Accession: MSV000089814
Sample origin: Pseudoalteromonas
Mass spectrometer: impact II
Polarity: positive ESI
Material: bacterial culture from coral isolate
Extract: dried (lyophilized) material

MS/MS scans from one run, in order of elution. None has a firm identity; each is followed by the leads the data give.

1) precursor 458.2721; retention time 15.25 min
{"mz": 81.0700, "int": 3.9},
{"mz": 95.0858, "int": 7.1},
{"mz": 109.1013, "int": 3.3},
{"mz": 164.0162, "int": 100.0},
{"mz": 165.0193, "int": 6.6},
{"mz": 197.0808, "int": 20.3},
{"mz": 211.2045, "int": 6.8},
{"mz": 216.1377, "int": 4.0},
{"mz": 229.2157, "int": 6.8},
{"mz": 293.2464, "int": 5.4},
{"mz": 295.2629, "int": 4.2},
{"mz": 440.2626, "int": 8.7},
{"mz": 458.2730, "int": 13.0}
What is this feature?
Tentative formulas, best first: C21H41NNaO8+, score 0.81. Top candidate: [M+Na]+ of C21H41NO8. If C21H41NNaO8+: peaks explained: 440.2626 C21H39NNaO7+, 295.2629 C19H35O2+, 293.2464 C19H33O2+, 229.2157 C14H29O2+, 216.1377 C14H18NO+, 211.2045 C14H27O+, 197.0808 C10H13O4+, 164.0162 C2H7NNaO6+, 95.0858 C7H11+.

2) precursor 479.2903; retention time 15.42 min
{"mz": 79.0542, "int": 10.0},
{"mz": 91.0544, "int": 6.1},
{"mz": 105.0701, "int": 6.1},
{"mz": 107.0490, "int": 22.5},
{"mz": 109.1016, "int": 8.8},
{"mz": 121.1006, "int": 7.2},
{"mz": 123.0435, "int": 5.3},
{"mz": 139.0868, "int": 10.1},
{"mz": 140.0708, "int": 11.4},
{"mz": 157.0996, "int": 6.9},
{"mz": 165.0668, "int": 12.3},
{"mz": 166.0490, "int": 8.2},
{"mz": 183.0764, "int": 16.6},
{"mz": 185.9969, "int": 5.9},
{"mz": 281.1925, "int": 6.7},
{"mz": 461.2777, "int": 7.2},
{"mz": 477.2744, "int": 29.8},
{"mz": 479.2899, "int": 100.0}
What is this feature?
Ion C29H39N2O4+, likely [M+H]+ of C29H38N2O4; structure open.
Candidates for C29H38N2O4 [M+H]+, with the chance of each: 0.46 Ikarugamycin, CCC1C(C)CC2C1C=CC1C3CC=CC(=O)NCCCC4NC(=O)C(=C(O)C=CC3CC12)C4=O | 0.09 pactamide C, CCC1CC2CC3C=CC=CC(=O)NCCCC4NC(=O)C(=C4O)C(=O)C=CC=CCC3C2C1C | 0.45 other
Peaks: 79.0542 C6H7+ | 91.0544 C7H7+ | 105.0701 C8H9+ | 107.0490 C7H7O+ | 109.1016 C8H13+ | 121.1006 C9H13+ | 123.0435 C7H7O2+ | 139.0868 C7H11N2O+ | 140.0708 C7H10NO2+ | 166.0490 C8H8NO3+ | 183.0764 C8H11N2O3+ | 461.2777 C29H37N2O3+ (loss of H2O) | 479.2899 precursor

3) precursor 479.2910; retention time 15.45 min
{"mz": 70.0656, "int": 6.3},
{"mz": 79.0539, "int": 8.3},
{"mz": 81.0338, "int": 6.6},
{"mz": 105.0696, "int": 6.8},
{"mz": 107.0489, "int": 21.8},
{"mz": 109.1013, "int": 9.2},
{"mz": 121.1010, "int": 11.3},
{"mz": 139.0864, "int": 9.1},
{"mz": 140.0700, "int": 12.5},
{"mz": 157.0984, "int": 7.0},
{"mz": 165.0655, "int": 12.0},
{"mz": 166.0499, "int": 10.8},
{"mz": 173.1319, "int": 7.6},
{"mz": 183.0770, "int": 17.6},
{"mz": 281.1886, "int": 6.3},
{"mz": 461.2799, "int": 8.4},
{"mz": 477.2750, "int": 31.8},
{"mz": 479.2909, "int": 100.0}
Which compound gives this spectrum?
Ion C29H39N2O4+, likely [M+H]+ of C29H38N2O4; structure open.
Candidates for C29H38N2O4 [M+H]+, with the chance of each: 0.46 Ikarugamycin, CCC1C(C)CC2C1C=CC1C3CC=CC(=O)NCCCC4NC(=O)C(=C(O)C=CC3CC12)C4=O | 0.09 pactamide C, CCC1CC2CC3C=CC=CC(=O)NCCCC4NC(=O)C(=C4O)C(=O)C=CC=CCC3C2C1C | 0.45 other
Peaks: 70.0656 C4H8N+ | 79.0539 C6H7+ | 81.0338 C5H5O+ | 105.0696 C8H9+ | 107.0489 C7H7O+ | 109.1013 C8H13+ | 121.1010 C9H13+ | 139.0864 C7H11N2O+ | 140.0700 C7H10NO2+ | 165.0655 C8H9N2O2+ | 166.0499 C8H8NO3+ | 173.1319 C13H17+ | 183.0770 C8H11N2O3+ | 461.2799 C29H37N2O3+ (loss of H2O) | 479.2909 precursor

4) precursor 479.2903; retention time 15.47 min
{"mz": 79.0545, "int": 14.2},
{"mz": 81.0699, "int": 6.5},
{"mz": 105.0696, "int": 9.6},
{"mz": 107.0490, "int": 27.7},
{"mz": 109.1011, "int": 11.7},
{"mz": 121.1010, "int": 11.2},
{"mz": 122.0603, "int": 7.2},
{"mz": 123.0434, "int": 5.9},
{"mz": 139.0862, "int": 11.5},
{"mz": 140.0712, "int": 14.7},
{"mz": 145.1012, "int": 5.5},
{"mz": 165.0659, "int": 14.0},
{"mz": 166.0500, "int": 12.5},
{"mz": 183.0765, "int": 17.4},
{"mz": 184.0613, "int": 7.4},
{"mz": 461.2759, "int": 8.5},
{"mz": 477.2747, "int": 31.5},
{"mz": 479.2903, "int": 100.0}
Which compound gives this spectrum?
Ion C29H39N2O4+, likely [M+H]+ of C29H38N2O4; structure open.
Candidates for C29H38N2O4 [M+H]+, with the chance of each: 0.46 Ikarugamycin, CCC1C(C)CC2C1C=CC1C3CC=CC(=O)NCCCC4NC(=O)C(=C(O)C=CC3CC12)C4=O | 0.09 pactamide C, CCC1CC2CC3C=CC=CC(=O)NCCCC4NC(=O)C(=C4O)C(=O)C=CC=CCC3C2C1C | 0.45 other
Peaks: 79.0545 C6H7+ | 81.0699 C6H9+ | 105.0696 C8H9+ | 107.0490 C7H7O+ | 109.1011 C8H13+ | 121.1010 C9H13+ | 122.0603 C7H8NO+ | 123.0434 C7H7O2+ | 139.0862 C7H11N2O+ | 140.0712 C7H10NO2+ | 145.1012 C11H13+ | 165.0659 C8H9N2O2+ | 166.0500 C8H8NO3+ | 183.0765 C8H11N2O3+ | 184.0613 C8H10NO4+ | 479.2903 precursor

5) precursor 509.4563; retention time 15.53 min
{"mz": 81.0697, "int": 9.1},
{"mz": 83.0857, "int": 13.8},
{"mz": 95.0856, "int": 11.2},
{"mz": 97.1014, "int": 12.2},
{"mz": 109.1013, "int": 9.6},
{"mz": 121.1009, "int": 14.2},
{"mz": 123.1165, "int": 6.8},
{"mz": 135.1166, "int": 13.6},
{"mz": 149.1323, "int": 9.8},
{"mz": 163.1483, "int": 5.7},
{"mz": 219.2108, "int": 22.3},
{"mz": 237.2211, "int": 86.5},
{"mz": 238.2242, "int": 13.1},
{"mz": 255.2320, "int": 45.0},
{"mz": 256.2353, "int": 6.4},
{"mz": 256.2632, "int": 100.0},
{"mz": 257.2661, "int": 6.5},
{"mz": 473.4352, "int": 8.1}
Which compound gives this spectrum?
Composition C32H61O4+; not identified further.
Peaks: 81.0697 C6H9+ | 83.0857 C6H11+ | 95.0856 C7H11+ | 97.1014 C7H13+ | 109.1013 C8H13+ | 121.1009 C9H13+ | 123.1165 C9H15+ | 135.1166 C10H15+ | 149.1323 C11H17+ | 163.1483 C12H19+ | 219.2108 C16H27+ | 237.2211 C16H29O+ | 255.2320 C16H31O2+ | 473.4352 C32H57O2+ (loss of 2 H2O)

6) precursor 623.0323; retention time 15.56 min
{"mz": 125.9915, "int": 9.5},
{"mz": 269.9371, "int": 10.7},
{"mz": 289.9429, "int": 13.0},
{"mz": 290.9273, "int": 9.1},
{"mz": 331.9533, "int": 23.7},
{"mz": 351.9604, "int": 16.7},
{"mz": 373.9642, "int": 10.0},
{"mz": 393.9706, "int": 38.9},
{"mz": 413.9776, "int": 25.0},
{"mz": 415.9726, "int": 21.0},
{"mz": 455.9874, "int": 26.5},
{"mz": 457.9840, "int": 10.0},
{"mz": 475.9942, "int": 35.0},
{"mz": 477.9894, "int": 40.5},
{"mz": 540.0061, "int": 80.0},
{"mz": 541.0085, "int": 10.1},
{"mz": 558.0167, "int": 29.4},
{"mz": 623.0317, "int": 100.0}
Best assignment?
No confident match or formula.

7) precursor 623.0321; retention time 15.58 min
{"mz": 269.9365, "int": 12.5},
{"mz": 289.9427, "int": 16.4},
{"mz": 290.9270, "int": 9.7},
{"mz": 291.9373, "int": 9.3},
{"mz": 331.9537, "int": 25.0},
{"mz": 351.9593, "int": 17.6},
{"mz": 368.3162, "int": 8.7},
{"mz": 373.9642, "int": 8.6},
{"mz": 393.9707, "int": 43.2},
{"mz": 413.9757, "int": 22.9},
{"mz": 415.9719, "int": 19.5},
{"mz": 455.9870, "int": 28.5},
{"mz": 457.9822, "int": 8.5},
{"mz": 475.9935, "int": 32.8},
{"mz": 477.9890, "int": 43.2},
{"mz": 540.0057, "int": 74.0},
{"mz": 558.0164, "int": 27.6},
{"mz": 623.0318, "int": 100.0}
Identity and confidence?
Not annotated.

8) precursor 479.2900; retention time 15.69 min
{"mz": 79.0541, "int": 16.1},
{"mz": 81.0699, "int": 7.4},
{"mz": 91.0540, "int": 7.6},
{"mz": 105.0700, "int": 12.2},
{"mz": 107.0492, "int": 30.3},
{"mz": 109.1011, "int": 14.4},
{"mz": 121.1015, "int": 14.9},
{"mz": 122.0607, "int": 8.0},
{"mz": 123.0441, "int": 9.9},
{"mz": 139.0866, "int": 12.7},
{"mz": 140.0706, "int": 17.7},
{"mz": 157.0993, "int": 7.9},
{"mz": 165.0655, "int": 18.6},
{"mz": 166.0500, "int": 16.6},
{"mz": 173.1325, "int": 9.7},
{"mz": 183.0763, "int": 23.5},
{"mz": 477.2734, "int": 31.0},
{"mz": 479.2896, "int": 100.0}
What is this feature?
Ion C29H39N2O4+, likely [M+H]+ of C29H38N2O4; structure open.
Candidates for C29H38N2O4 [M+H]+, with the chance of each: 0.46 Ikarugamycin, CCC1C(C)CC2C1C=CC1C3CC=CC(=O)NCCCC4NC(=O)C(=C(O)C=CC3CC12)C4=O | 0.09 pactamide C, CCC1CC2CC3C=CC=CC(=O)NCCCC4NC(=O)C(=C4O)C(=O)C=CC=CCC3C2C1C | 0.45 other
Peaks: 79.0541 C6H7+ | 81.0699 C6H9+ | 91.0540 C7H7+ | 105.0700 C8H9+ | 107.0492 C7H7O+ | 109.1011 C8H13+ | 121.1015 C9H13+ | 122.0607 C7H8NO+ | 123.0441 C7H7O2+ | 139.0866 C7H11N2O+ | 140.0706 C7H10NO2+ | 165.0655 C8H9N2O2+ | 166.0500 C8H8NO3+ | 173.1325 C13H17+ | 183.0763 C8H11N2O3+ | 479.2896 precursor

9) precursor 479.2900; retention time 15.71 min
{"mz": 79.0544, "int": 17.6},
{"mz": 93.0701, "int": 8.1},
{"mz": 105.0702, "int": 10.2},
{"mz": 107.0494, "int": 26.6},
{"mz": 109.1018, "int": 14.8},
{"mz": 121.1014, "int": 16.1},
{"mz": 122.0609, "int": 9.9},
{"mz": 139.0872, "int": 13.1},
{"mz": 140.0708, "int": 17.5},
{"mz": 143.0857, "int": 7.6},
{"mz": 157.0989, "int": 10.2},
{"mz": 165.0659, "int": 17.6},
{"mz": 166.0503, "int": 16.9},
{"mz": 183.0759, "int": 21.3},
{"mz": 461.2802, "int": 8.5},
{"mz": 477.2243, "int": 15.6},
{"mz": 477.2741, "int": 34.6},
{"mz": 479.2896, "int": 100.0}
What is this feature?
Ion C29H39N2O4+, likely [M+H]+ of C29H38N2O4; structure open.
Candidates for C29H38N2O4 [M+H]+, with the chance of each: 0.46 Ikarugamycin, CCC1C(C)CC2C1C=CC1C3CC=CC(=O)NCCCC4NC(=O)C(=C(O)C=CC3CC12)C4=O | 0.09 pactamide C, CCC1CC2CC3C=CC=CC(=O)NCCCC4NC(=O)C(=C4O)C(=O)C=CC=CCC3C2C1C | 0.45 other
Peaks: 79.0544 C6H7+ | 93.0701 C7H9+ | 105.0702 C8H9+ | 107.0494 C7H7O+ | 109.1018 C8H13+ | 121.1014 C9H13+ | 122.0609 C7H8NO+ | 139.0872 C7H11N2O+ | 140.0708 C7H10NO2+ | 143.0857 C11H11+ | 165.0659 C8H9N2O2+ | 166.0503 C8H8NO3+ | 183.0759 C8H11N2O3+ | 461.2802 C29H37N2O3+ (loss of H2O) | 479.2896 precursor

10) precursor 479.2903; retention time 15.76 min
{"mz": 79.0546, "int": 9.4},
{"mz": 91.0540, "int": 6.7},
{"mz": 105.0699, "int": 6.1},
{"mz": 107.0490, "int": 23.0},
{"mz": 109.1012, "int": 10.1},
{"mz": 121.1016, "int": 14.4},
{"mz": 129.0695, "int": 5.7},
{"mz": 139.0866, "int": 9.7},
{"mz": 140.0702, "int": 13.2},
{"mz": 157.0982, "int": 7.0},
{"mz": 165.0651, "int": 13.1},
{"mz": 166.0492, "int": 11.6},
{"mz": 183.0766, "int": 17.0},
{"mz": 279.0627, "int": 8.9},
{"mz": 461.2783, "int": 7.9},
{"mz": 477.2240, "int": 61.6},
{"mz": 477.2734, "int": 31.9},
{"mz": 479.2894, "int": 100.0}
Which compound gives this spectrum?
Ion C29H39N2O4+, likely [M+H]+ of C29H38N2O4; structure open.
Candidates for C29H38N2O4 [M+H]+, with the chance of each: 0.46 Ikarugamycin, CCC1C(C)CC2C1C=CC1C3CC=CC(=O)NCCCC4NC(=O)C(=C(O)C=CC3CC12)C4=O | 0.09 pactamide C, CCC1CC2CC3C=CC=CC(=O)NCCCC4NC(=O)C(=C4O)C(=O)C=CC=CCC3C2C1C | 0.45 other
Peaks: 79.0546 C6H7+ | 91.0540 C7H7+ | 105.0699 C8H9+ | 107.0490 C7H7O+ | 109.1012 C8H13+ | 121.1016 C9H13+ | 129.0695 C10H9+ | 139.0866 C7H11N2O+ | 140.0702 C7H10NO2+ | 165.0651 C8H9N2O2+ | 166.0492 C8H8NO3+ | 183.0766 C8H11N2O3+ | 461.2783 C29H37N2O3+ (loss of H2O) | 479.2894 precursor

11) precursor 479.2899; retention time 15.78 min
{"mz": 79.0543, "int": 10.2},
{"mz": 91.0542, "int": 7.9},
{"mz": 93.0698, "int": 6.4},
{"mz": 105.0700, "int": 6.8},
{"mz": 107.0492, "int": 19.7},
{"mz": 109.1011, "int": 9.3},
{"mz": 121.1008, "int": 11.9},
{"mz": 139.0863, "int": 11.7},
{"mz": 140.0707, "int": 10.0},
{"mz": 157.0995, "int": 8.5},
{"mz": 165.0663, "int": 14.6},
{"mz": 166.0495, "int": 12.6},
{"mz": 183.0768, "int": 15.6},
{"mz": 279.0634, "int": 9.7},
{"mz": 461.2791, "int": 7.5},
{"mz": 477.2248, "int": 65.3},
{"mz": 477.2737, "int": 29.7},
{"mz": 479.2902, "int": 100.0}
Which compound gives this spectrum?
Ion C29H39N2O4+, likely [M+H]+ of C29H38N2O4; structure open.
Candidates for C29H38N2O4 [M+H]+, with the chance of each: 0.46 Ikarugamycin, CCC1C(C)CC2C1C=CC1C3CC=CC(=O)NCCCC4NC(=O)C(=C(O)C=CC3CC12)C4=O | 0.09 pactamide C, CCC1CC2CC3C=CC=CC(=O)NCCCC4NC(=O)C(=C4O)C(=O)C=CC=CCC3C2C1C | 0.45 other
Peaks: 79.0543 C6H7+ | 91.0542 C7H7+ | 93.0698 C7H9+ | 105.0700 C8H9+ | 107.0492 C7H7O+ | 109.1011 C8H13+ | 121.1008 C9H13+ | 139.0863 C7H11N2O+ | 140.0707 C7H10NO2+ | 165.0663 C8H9N2O2+ | 166.0495 C8H8NO3+ | 183.0768 C8H11N2O3+ | 461.2791 C29H37N2O3+ (loss of H2O) | 479.2902 precursor

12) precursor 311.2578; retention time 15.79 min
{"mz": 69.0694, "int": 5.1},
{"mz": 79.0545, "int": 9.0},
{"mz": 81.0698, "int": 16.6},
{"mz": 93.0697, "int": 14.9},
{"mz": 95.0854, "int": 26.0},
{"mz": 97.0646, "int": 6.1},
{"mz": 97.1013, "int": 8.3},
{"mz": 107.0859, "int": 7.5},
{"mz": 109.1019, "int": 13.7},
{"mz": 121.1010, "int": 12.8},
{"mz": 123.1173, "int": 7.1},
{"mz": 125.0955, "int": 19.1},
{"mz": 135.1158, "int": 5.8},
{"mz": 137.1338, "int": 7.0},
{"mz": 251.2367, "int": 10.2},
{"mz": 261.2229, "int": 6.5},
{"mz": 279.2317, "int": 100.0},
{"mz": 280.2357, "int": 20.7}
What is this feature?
Likely the lipid FA 18:2;O methyl ester (C19H34O3, [M+H]+).
Peaks: 69.0694 C5H9+ | 79.0545 C6H7+ | 81.0698 C6H9+ | 93.0697 C7H9+ | 95.0854 C7H11+ | 97.0646 C6H9O+ | 97.1013 C7H13+ | 107.0859 C8H11+ | 109.1019 C8H13+ | 121.1010 C9H13+ | 123.1173 C9H15+ | 125.0955 C8H13O+ | 135.1158 C10H15+ | 251.2367 C17H31O+ (loss of C2H4O2) | 279.2317 C18H31O2+ (loss of CH4O)

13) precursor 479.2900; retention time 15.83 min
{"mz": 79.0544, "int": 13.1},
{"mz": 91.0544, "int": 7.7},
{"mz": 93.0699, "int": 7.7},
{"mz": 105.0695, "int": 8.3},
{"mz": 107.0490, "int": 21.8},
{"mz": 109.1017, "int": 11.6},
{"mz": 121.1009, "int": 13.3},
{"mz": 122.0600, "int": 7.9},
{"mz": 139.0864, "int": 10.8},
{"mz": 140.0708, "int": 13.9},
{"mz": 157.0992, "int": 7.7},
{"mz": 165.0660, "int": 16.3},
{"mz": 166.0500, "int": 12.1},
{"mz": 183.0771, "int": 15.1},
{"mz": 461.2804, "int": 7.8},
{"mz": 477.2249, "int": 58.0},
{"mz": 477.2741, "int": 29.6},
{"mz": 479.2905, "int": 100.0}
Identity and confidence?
Best ion formula, uncertain: C29H39N2O4+.
Peaks: 79.0544 C6H7+ | 91.0544 C7H7+ | 93.0699 C7H9+ | 105.0695 C8H9+ | 107.0490 C7H7O+ | 109.1017 C8H13+ | 121.1009 C9H13+ | 122.0600 C7H8NO+ | 139.0864 C7H11N2O+ | 140.0708 C7H10NO2+ | 165.0660 C8H9N2O2+ | 166.0500 C8H8NO3+ | 183.0771 C8H11N2O3+ | 461.2804 C29H37N2O3+ (loss of H2O) | 479.2905 precursor

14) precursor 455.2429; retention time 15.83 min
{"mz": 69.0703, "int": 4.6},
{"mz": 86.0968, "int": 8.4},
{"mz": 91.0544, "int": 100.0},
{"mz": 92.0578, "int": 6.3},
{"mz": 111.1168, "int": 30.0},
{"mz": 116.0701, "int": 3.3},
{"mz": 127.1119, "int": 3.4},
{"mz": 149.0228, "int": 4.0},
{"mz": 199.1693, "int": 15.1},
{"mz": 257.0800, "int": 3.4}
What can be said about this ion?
Ion C27H35O6+, likely [M+H]+ of C27H34O6; structure open. Likely class: Benzene and substituted derivatives.
Candidates for C27H34O6 [M+H]+, with the chance of each: 0.46 CC(C)C(=O)OCC(C)(C)C(OC(=O)c1ccccc1C(=O)OCc1ccccc1)C(C)C | 0.03 CCCC(=O)OCC(C)(C)C(OC(=O)c1ccccc1C(=O)OCc1ccccc1)C(C)C | 0.51 other
Peaks: 69.0703 C5H9+ | 91.0544 C7H7+ | 111.1168 C8H15+ | 199.1693 C12H23O2+

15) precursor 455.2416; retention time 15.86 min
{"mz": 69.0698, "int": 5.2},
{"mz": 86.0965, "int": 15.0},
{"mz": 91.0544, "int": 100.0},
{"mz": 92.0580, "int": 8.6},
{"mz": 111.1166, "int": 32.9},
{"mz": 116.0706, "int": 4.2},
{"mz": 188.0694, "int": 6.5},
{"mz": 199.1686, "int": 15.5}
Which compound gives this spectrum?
By mass alone: 111.1166 C8H15+, 91.0544 C7H7+, 86.0965 C5H12N+, 69.0698 C5H9+.
